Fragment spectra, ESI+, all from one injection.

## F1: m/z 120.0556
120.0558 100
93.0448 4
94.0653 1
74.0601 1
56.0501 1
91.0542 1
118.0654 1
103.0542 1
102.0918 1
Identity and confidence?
Ion C6H6N3+, likely [M+H]+ of C6H5N3; structure open. RT 3.1 min.

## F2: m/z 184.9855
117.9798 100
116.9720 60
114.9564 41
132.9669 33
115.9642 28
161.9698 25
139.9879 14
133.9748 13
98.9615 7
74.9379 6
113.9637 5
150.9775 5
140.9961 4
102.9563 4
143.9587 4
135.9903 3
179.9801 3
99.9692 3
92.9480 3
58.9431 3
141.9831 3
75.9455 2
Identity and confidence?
Reads as inorganic or metal-containing ion. RT 3.0 min.

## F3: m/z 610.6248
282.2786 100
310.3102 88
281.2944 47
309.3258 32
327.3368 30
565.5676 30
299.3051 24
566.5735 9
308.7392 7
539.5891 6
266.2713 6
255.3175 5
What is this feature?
Neutral losses: C2H7N to 565.5676. Candidate ion formulas, none certain: C38H80N3O2+, score 0.72. If right, neutral C38H79N3O2, [M+H]+. If C38H80N3O2+: main product ions: 565.5676 C36H73N2O2+, 539.5891 C35H75N2O+, 327.3368 C20H43N2O+, 310.3102 C20H40NO+, 309.3258 C20H41N2+, 299.3051 C18H39N2O+, 282.2786 C18H36NO+, 281.2944 C18H37N2+. RT 3.2 min.

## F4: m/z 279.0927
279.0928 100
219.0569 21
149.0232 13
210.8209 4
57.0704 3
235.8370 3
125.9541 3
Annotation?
Ion formula C18H16OP+; adduct and structure open. RT 2.9 min.

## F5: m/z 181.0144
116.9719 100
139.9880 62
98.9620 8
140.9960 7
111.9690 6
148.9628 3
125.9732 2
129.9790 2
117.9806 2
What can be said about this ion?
Reads as inorganic or metal-containing ion. RT 3.2 min.

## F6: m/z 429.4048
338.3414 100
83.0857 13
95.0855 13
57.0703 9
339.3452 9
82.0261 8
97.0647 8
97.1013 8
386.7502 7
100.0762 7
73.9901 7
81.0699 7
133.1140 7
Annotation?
Ion formula C25H53N2O3+; adduct and structure open. A better scan would help confirm this. RT 2.9 min.
Peak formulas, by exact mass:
- 57.0703: C4H9+
- 81.0699: C6H9+
- 83.0857: C6H11+
- 95.0855: C7H11+
- 97.0647: C6H9O+
- 97.1013: C7H13+
- 100.0762: C5H10NO+
- 338.3414: C22H44NO+ (C3H9NO2 lost)

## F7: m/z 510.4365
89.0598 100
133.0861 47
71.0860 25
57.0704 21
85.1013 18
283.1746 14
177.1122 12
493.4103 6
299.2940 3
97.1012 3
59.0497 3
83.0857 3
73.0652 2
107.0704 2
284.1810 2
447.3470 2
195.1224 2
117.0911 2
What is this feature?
Tentatively CCCCCCCCCCCCCCCOCCOCCOCCOCCOCCOCCO or a related isomer (C27H56O7, [M+NH4]+). Likely class: Organooxygen compounds. RT 2.9 min.
Peak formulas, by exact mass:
- 57.0704: C4H9+
- 71.0860: C5H11+
- 85.1013: C6H13+
- 283.1746: C12H27O7+
- 493.4103: C27H57O7+ (NH3 lost)
Structure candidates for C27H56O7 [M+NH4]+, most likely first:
- CCCCCCCCCCCCCCCOCCOCCOCCOCCOCCOCCO, p=0.38
- not listed, p=0.62

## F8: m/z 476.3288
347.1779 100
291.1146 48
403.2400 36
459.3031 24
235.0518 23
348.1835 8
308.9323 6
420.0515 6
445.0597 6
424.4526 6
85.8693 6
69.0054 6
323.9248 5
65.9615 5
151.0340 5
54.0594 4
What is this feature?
Ion formula probably C28H47NO3P+. Likely class: Benzene and substituted derivatives. RT 3.0 min.
Peak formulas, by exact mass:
- 235.0518: C12H12O3P+
- 291.1146: C16H20O3P+
- 347.1779: C20H28O3P+
- 403.2400: C24H36O3P+ (C4H11N lost)
- 459.3031: C28H44O3P+ (NH3 lost)
Structure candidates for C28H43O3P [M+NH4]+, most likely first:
- bis(2,4-ditert-butylphenyl) hydrogen phosphite, CC(C)(C)c1ccc(OP(O)Oc2ccc(C(C)(C)C)cc2C(C)(C)C)c(C(C)(C)C)c1, p=0.54
- not listed, p=0.46

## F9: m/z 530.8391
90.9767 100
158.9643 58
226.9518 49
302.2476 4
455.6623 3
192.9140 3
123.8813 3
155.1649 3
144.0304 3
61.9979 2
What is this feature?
Probably not a sample metabolite as such: salt cluster ion, C5H9O12Cl2Na7K+. RT 3.2 min.

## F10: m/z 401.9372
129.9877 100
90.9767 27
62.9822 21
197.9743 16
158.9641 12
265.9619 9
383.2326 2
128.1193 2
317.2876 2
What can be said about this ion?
Reads as inorganic or metal-containing ion. RT 3.2 min.

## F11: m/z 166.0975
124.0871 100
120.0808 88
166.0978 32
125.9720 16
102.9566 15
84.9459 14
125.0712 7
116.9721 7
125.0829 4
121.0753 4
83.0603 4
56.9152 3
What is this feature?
Ion C8H12N3O+, likely [M+H]+ of C8H11N3O; structure open. RT 3.0 min.

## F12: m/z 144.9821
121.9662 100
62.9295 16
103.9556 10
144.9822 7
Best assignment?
Reads as inorganic or metal-containing ion. RT 3.1 min.

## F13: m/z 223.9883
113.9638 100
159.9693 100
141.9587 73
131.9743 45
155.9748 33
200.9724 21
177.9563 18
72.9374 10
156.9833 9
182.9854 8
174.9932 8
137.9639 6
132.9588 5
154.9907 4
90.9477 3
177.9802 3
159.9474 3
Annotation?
Reads as inorganic or metal-containing ion. RT 2.9 min.

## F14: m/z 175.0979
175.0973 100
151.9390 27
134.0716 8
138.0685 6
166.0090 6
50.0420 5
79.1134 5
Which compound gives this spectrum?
Ion formula probably C9H11N4+. Another ion of the same compound would help confirm this. RT 2.9 min.

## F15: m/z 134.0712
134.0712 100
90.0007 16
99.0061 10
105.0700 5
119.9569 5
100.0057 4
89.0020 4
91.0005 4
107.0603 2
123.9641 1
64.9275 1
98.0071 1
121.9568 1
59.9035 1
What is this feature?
Ion formula probably C7H8N3+. A better scan would help confirm this. RT 3.0 min.

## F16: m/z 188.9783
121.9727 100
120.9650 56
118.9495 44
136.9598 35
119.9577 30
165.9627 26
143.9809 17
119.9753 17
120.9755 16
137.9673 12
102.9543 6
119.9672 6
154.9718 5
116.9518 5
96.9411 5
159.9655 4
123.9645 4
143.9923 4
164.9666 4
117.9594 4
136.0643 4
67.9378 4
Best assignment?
Reads as inorganic or metal-containing ion. RT 3.1 min.

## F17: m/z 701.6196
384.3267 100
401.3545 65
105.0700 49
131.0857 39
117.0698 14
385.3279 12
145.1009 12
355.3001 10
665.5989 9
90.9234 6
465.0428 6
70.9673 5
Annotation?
Ion formula probably C44H81N2O4+. Likely class: Fatty Acyls. RT 3.1 min.
Peak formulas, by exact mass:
- 105.0700: C8H9+
- 117.0698: C9H9+
- 131.0857: C10H11+
- 145.1009: C11H13+
- 355.3001: C25H39O+
- 384.3267: C26H42NO+
- 401.3545: C26H45N2O+
- 665.5989: C44H77N2O2+ (2 H2O lost)
Structure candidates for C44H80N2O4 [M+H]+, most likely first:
- CCCCCCC(O)CCCCCCCCCCC(=O)NCc1cccc(CNC(=O)CCCCCCCCCCC(O)CCCCCC)c1, p=0.32
- not listed, p=0.68

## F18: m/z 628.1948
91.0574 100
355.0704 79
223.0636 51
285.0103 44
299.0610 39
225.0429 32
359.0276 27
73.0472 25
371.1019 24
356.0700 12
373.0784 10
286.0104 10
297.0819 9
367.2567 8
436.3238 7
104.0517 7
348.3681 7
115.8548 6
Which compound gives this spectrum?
Reads as siloxane background ion. RT 2.9 min.

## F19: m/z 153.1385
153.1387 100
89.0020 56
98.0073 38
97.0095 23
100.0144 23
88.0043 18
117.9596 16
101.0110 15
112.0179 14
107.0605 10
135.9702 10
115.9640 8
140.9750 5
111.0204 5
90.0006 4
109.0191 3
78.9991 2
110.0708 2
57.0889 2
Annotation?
Ion formula probably C9H17N2+. Another ion of the same compound would help confirm this. Some main peaks are unassigned, so the spectrum may be mixed. RT 3.0 min.

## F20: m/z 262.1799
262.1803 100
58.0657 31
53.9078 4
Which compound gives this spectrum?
Ion formula C16H24NO2+; adduct and structure open. A better scan would help confirm this. RT 3.2 min.
Peak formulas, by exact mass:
- 58.0657: C3H8N+
- 262.1803: C16H24NO2+ precursor

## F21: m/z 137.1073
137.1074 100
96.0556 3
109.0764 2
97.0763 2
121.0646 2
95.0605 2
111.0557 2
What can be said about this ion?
Ion C8H13N2+, likely [M+H]+ of C8H12N2; structure open. RT 3.1 min.

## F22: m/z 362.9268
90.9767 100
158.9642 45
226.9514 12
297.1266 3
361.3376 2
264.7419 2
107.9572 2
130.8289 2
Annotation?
Probably not a sample metabolite as such: salt cluster ion, C5H5O10Na6+. RT 3.1 min.
